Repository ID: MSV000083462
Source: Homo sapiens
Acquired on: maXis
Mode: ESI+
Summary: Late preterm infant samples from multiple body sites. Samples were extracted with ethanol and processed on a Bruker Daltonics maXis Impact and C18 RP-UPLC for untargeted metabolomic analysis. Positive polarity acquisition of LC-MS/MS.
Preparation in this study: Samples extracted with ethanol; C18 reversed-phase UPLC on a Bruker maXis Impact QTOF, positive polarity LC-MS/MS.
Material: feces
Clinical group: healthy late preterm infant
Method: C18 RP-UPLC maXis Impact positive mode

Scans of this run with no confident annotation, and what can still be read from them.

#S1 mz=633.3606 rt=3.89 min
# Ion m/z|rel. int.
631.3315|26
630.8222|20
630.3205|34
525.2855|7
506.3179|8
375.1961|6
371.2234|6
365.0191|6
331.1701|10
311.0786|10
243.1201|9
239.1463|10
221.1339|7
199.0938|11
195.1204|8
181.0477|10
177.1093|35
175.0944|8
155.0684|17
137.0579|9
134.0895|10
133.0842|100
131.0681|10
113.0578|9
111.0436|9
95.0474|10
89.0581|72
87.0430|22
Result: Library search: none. Formula: undetermined. Fragments with one fitting formula: 89.0581 C4H9O2+, 87.0430 C4H7O2+.

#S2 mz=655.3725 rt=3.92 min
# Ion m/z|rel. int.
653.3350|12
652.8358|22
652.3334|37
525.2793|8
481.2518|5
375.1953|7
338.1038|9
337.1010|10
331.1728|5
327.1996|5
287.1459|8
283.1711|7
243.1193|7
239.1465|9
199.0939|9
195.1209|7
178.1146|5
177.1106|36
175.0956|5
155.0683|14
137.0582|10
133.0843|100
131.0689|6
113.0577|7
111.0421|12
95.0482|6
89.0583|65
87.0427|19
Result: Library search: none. Formula: undetermined. Fragments with one fitting formula: 89.0583 C4H9O2+, 87.0427 C4H7O2+.

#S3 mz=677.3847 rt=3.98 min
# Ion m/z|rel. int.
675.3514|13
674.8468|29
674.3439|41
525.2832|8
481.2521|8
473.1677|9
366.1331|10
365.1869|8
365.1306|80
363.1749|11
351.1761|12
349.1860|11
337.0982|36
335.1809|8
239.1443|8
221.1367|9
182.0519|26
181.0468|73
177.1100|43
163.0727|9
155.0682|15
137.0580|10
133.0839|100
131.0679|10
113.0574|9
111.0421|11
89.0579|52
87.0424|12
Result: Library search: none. Formula: undetermined. Fragments with one fitting formula: 89.0579 C4H9O2+, 87.0424 C4H7O2+.

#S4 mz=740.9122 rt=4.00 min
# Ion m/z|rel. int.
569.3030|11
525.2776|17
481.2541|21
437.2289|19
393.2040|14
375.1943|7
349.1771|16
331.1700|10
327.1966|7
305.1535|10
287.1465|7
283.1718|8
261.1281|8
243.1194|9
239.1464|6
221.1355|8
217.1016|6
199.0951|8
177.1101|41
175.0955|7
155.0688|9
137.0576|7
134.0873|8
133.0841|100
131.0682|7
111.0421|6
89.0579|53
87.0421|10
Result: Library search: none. Formula: undetermined. Fragments with one fitting formula: 89.0579 C4H9O2+, 87.0421 C4H7O2+.

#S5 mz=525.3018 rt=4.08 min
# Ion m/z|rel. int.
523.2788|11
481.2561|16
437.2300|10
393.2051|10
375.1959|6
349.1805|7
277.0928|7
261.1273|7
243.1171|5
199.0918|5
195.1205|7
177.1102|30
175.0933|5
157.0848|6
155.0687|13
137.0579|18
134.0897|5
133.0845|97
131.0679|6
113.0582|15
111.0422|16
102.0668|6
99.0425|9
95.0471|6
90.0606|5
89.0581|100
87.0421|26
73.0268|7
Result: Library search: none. Formula: undetermined. Fragments with one fitting formula: 89.0581 C4H9O2+, 87.0421 C4H7O2+, 73.0268 C3H5O2+.

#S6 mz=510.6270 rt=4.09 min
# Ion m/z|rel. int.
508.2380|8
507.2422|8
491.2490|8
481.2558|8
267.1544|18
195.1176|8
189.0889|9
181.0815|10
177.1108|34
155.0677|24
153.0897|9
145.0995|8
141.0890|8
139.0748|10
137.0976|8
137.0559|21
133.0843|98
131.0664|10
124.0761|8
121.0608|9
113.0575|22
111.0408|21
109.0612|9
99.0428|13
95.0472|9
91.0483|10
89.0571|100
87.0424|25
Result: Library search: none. Formula: undetermined. Fragments with one fitting formula: 137.0976 C9H13O+, 87.0424 C4H7O2+.

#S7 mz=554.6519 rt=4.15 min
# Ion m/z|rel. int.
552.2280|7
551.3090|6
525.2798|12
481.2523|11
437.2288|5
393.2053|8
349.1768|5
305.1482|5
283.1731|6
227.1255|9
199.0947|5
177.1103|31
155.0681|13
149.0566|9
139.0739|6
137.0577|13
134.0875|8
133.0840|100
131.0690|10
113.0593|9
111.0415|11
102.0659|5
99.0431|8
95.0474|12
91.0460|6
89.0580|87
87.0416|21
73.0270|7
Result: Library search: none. Formula: undetermined. Fragments with one fitting formula: 89.0580 C4H9O2+, 73.0270 C3H5O2+.

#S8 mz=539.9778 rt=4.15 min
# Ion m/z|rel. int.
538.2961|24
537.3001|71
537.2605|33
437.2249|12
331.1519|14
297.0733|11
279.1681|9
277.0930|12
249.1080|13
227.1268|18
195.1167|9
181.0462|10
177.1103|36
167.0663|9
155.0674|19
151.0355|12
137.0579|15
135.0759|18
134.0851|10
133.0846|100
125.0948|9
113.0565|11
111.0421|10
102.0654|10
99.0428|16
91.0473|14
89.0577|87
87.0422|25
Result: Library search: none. Formula: undetermined. Fragments with one fitting formula: 89.0577 C4H9O2+, 87.0422 C4H7O2+.
